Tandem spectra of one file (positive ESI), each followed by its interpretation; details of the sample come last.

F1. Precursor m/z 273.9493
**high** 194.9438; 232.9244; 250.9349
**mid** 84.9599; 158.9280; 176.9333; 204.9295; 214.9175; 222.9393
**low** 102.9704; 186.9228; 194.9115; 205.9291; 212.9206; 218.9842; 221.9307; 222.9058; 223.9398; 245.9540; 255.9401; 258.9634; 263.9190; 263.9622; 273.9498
Reads as inorganic or metal-containing ion. Elutes at 0.6 min.

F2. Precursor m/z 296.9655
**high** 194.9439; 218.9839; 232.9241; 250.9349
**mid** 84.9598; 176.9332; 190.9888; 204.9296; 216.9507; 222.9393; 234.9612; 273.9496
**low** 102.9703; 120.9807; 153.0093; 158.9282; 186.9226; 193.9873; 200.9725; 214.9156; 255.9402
Reads as inorganic or metal-containing ion. Elutes at 0.6 min.

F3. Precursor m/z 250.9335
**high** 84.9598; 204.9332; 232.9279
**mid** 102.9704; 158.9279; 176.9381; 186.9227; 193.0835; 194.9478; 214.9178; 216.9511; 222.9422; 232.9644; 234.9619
Reads as inorganic or metal-containing ion. Elutes at 0.6 min.

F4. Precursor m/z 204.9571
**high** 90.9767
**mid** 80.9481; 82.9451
Reads as inorganic or metal-containing ion. Elutes at 0.6 min.

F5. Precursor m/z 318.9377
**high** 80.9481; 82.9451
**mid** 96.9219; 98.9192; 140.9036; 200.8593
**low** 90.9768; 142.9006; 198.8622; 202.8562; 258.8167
Reads as inorganic or metal-containing ion. Elutes at 0.6 min.

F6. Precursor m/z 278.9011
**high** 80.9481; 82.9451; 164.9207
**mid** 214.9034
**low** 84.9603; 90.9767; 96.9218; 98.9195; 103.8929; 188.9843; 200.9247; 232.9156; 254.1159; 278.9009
Reads as inorganic or metal-containing ion. Elutes at 0.6 min.

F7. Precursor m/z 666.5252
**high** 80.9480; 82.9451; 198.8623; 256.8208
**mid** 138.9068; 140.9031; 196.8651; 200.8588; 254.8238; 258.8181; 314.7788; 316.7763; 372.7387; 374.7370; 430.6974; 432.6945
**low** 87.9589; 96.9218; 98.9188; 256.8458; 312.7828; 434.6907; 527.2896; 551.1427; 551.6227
Reads as inorganic or metal-containing ion. Elutes at 0.6 min.

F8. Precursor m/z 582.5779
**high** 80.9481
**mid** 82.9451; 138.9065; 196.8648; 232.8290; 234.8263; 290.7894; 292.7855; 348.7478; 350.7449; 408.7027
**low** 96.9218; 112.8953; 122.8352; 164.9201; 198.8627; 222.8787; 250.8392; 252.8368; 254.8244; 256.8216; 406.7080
Reads as inorganic or metal-containing ion. Elutes at 0.7 min.

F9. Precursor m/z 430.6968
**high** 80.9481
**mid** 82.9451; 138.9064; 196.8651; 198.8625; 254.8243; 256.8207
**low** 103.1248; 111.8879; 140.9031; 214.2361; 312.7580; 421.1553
Reads as inorganic or metal-containing ion. Elutes at 0.7 min.

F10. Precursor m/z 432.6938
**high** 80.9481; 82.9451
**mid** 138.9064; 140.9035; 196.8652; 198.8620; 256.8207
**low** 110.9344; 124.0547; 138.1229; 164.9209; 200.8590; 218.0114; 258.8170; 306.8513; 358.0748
Reads as inorganic or metal-containing ion. Elutes at 0.7 min.

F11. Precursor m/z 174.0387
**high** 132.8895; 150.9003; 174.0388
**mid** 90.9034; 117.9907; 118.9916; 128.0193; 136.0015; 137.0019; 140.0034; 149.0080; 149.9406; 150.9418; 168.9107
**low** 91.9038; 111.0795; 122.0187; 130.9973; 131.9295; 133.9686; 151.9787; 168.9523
Ion formula C5H5N5NaO+; adduct and structure open. This ion alone may not settle the call. Much of the strong signal is not assigned to this ion. Elutes at 0.7 min.

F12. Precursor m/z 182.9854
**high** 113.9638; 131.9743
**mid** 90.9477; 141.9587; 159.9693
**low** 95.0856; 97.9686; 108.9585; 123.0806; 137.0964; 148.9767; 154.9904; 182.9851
Reads as inorganic or metal-containing ion. Elutes at 2.1 min.

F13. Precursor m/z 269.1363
**high** 269.1363 [precursor]
**mid** 80.9480; 123.0418; 181.0837 [C8H14NaO3+ loss of C4H8O2]; 195.0996 [C9H16NaO3+ loss of C3H6O2]; 211.0949 [C9H16NaO4+ loss of C3H6O]
**low** 87.8656; 97.0649 [C6H9O+]; 111.0438 [C6H7O2+]; 121.1012 [C9H13+]; 123.0805; 124.9562; 133.9693; 137.0577; 165.0903 [C10H13O2+]; 192.0643; 223.0953; 251.1279
C12H22NaO5+; most likely C12H22O5 as [M+Na]+. No structure assigned. Elutes at 5.4 min.

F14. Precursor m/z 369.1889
**high** 123.0417; 197.0785 [C8H14NaO4+]; 369.1889 [precursor]
**mid** 94.9856; 137.0575; 166.2036; 179.0681; 179.1039 [C9H16NaO2+]; 181.0832 [C8H14NaO3+]; 183.0637 [C7H12NaO4+]; 195.0987 [C9H16NaO3+]; 209.0783 [C9H14NaO4+]; 221.1160 [C11H18NaO3+]; 223.0950 [C10H16NaO4+]; 237.1104; 295.1515 [C14H24NaO5+ loss of C3H6O2]
C17H30NaO7+; most likely C17H30O7 as [M+Na]+. No structure assigned. Elutes at 6.2 min.

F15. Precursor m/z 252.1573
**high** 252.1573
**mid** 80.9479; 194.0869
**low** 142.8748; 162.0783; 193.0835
Ion formula C12H23NNaO3+; adduct and structure open. This ion alone may not settle the call. Elutes at 6.6 min.

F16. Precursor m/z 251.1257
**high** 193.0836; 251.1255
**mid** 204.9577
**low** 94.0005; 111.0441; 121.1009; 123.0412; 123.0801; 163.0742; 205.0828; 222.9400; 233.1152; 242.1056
C12H20NaO4+; most likely C12H20O4 as [M+Na]+. No structure assigned. Elutes at 6.8 min.

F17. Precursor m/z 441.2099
**high** 123.0416; 237.1092
**mid** 82.9573; 121.0628 [C6H10NaO+]; 123.0805; 125.0203 [C4H6NaO3+]; 125.8455; 137.0574; 165.0518 [C7H10NaO3+]; 177.0889 [C9H14NaO2+]; 179.0676; 181.0835 [C8H14NaO3+]; 189.1424; 193.0831; 195.0992 [C9H16NaO3+]; 197.0786 [C8H14NaO4+]; 221.1166 [C13H17O3+]; 235.1307 [C12H20NaO3+]; 239.0648; 250.0824; 251.1254 [C12H20NaO4+]; 253.1044 [C11H18NaO5+]; 253.1422 [C12H22NaO4+]; 311.1461 [C14H24NaO6+]; 353.1928 [C17H30NaO6+ loss of C3H4O3]
C20H34NaO9+; most likely C20H34O9 as [M+Na]+. No structure assigned. Elutes at 8.4 min.

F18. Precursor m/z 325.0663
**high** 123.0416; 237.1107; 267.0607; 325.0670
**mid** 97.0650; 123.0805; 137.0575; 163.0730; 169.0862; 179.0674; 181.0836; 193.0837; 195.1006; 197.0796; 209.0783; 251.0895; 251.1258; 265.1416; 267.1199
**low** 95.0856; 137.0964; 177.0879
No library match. No confident formula. By mass alone: 97.0650 C6H9O+. Elutes at 8.5 min.

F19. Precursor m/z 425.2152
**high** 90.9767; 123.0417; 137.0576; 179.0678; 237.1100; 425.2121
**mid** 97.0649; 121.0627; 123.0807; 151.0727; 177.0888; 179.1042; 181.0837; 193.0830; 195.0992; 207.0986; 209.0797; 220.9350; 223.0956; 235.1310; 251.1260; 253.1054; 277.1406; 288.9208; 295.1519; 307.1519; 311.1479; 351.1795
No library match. Candidate ion formulas, none certain: C20H34NaO8+ 0.26. By mass alone: 97.0649 C6H9O+. Elutes at 8.7 min.

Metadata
Study organism: Coral
MS platform: Q Exactive
Project: Coral Organelles
MassIVE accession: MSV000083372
